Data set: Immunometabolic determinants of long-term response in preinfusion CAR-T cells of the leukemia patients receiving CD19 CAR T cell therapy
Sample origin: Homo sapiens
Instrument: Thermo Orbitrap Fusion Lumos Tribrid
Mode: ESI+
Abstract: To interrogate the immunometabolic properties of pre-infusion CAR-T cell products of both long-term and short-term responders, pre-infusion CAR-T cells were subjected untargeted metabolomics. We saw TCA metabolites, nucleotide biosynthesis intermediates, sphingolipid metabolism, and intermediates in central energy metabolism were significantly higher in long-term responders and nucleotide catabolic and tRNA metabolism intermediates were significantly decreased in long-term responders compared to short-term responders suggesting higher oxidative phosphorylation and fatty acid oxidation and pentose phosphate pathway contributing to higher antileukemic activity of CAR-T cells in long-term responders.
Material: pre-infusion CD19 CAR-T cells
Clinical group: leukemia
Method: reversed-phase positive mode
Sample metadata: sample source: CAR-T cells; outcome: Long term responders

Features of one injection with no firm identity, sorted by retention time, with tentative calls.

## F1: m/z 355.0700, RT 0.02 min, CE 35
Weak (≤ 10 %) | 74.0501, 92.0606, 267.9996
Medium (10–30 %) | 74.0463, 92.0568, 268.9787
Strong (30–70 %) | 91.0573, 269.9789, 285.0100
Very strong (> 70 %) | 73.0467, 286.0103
Likely siloxane background ion. A better scan would help confirm this.

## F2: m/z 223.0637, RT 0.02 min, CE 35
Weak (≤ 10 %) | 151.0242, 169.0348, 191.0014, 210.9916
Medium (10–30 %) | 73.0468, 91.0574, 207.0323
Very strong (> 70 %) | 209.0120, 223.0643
Likely metal adduct ion.

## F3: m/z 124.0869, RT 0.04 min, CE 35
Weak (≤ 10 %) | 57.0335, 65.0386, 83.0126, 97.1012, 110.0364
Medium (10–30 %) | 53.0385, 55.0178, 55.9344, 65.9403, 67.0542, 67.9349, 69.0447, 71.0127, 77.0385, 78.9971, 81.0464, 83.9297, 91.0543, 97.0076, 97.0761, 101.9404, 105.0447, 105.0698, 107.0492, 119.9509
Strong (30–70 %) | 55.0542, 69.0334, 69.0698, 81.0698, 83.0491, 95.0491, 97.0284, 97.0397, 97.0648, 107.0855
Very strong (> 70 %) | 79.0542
Best ion formula, uncertain: C6H10N3+. The spectrum may be mixed.

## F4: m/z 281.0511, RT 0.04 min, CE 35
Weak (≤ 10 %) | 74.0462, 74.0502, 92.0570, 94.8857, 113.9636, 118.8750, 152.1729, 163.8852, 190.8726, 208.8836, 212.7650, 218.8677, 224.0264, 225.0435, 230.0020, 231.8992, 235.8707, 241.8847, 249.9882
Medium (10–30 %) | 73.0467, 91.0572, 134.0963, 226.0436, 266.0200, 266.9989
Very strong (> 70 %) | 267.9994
Likely siloxane background ion. A better scan would help confirm this.

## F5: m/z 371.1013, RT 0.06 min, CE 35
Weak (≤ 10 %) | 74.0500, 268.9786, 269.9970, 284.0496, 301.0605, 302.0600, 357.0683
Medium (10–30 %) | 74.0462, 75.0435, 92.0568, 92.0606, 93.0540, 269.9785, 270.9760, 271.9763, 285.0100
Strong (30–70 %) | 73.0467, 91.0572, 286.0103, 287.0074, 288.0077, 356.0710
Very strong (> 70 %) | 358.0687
Likely metal adduct ion.

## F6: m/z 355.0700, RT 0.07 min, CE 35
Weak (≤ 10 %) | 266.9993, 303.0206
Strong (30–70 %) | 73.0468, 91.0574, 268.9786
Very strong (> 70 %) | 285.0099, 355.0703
Likely siloxane background ion.

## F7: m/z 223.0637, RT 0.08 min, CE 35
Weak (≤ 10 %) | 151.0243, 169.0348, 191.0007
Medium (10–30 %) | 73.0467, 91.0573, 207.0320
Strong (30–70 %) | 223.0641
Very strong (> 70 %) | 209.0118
Likely metal adduct ion.

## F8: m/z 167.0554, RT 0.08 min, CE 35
Weak (≤ 10 %) | 55.0541 [C4H7+], 67.0541, 69.0698, 75.0260, 79.0541, 81.0698, 83.0490, 91.0541, 91.0573, 93.0366, 93.0698, 95.0491, 95.0855, 104.0575, 105.0699, 107.0855, 109.0647, 121.1012, 125.0961, 149.0962, 149.1327
Medium (10–30 %) | 73.0467, 84.9596, 121.0842
Strong (30–70 %) | 167.0555 [precursor]
Very strong (> 70 %) | 149.0450 [C5H9O5+], 151.0242 [C4H7O6+]
Best ion formula, uncertain: C5H11O6+. The call may need more than this one scan. The spectrum may be mixed.
Structure candidates for C5H10O6 [M+H]+, most likely first: Xylonic acid, O=C(O)C(O)C(O)C(O)CO, p=0.31 | Xylan,Birch, OC1OC(O)C(O)C(O)C1O, p=0.03 | other, p=0.66

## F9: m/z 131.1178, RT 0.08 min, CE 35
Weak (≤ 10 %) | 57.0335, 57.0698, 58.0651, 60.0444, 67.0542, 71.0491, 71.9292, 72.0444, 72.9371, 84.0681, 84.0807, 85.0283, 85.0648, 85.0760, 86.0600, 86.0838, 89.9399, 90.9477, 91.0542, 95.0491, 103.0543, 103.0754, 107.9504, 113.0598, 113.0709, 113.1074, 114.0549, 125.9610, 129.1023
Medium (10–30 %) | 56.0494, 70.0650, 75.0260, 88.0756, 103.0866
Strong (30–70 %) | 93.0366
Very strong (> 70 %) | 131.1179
Composition C6H15N2O+; not identified further. Possibly formed in the source. The spectrum may be mixed.

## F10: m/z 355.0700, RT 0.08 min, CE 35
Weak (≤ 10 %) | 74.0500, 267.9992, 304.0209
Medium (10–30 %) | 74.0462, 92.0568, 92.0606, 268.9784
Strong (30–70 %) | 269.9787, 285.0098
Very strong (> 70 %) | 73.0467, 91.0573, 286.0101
Likely siloxane background ion. A better scan would help confirm this.

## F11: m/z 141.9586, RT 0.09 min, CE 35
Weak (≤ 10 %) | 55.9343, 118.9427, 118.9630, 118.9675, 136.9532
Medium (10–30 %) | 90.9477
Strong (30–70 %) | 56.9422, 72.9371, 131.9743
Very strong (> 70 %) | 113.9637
Likely inorganic or metal-containing ion.

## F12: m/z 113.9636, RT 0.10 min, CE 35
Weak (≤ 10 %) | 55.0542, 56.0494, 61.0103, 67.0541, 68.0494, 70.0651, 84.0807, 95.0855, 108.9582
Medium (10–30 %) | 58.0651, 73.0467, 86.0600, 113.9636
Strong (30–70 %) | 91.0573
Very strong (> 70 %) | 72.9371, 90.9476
Likely iron adduct ion: FeC2H4NO+. A better scan would help confirm this.

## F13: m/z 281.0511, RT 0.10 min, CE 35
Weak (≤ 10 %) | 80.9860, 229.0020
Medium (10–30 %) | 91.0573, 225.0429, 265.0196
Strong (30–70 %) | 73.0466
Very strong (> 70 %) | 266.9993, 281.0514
Likely siloxane background ion.

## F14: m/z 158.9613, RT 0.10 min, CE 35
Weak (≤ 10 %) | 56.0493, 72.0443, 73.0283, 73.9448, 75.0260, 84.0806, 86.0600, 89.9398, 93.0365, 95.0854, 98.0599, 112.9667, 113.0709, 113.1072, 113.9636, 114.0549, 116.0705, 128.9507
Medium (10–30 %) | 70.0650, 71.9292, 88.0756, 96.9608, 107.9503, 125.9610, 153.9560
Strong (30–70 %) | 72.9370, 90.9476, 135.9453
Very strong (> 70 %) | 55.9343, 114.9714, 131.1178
Likely iron adduct ion: FeC3H5NO3+.

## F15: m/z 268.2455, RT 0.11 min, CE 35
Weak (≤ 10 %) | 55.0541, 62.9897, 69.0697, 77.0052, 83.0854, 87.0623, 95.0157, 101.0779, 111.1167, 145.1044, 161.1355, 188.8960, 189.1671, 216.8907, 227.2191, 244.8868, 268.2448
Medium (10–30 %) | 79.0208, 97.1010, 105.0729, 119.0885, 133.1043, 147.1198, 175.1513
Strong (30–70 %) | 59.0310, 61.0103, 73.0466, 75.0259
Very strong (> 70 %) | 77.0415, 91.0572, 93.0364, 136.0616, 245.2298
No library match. No confident formula.

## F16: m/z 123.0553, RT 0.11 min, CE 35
Weak (≤ 10 %) | 51.0228 [C4H3+], 53.0385 [C4H5+], 54.0338, 55.0177 [C3H3O+], 55.0541 [C4H7+], 57.0698, 65.0385 [C5H5+], 68.0494 [C4H6N+], 77.0384, 78.0337 [C5H4N+], 81.0334, 81.0446 [C4H5N2+], 93.0447, 93.0698, 94.0523, 105.0033, 105.0446 [C6H5N2+], 105.0698, 106.0288, 106.0367, 107.0490, 108.0568, 111.0552
Medium (10–30 %) | 67.0541 [C5H7+], 79.0541, 95.0602 [C5H7N2+], 95.0854, 96.0442 [C5H6NO+]
Strong (30–70 %) | 80.0493 [C5H6N+], 81.0697, 95.0490
Very strong (> 70 %) | 123.0552 [precursor]
[M+H]+ of C6H6N2O; probably Nicotinamide, NC(=O)c1cccnc1 or a near isomer. The spectrum may be mixed.
Structure candidates for C6H6N2O [M+H]+, most likely first: Nicotinamide, NC(=O)c1cccnc1, p=0.41 | other, p=0.59
